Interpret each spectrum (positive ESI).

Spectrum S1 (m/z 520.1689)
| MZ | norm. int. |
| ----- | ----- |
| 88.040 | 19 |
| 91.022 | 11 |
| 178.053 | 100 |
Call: Tentative composition C18H34NO14S+. This ion alone may not settle the call. (p = 0.71). RT 112 s.
Assigned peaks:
  178.053 C6H12NO3S+
  91.022 C3H7OS+
  88.040 C3H6NO2+

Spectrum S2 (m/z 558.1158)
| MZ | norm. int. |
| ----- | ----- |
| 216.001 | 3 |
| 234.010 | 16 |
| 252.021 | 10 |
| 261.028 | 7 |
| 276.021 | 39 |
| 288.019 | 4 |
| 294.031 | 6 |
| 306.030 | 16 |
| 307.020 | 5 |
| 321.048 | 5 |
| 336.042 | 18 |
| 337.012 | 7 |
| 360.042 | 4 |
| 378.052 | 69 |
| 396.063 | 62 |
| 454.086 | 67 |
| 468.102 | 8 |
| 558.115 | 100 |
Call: Losses from the precursor: C6H10O5 to 396.063, C6H12O6 to 378.052, C12H20O10 to 234.010. RT 114 s.

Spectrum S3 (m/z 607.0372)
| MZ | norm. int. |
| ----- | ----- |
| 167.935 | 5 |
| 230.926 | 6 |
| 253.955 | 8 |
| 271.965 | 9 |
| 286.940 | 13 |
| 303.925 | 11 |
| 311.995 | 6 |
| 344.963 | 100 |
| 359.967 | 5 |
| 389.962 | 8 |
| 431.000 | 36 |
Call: Likely inorganic or metal-containing ion. (p = 0.80). RT 115 s.

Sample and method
Species: Allium sativum
Mass spectrometer: Orbitrap Fusion
Study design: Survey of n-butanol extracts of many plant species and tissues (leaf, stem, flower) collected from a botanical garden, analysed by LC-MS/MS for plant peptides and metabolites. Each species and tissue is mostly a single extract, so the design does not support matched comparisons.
Setting: botanical garden, adult live plants
Material: flower
Data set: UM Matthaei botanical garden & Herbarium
Tags: Plant peptides
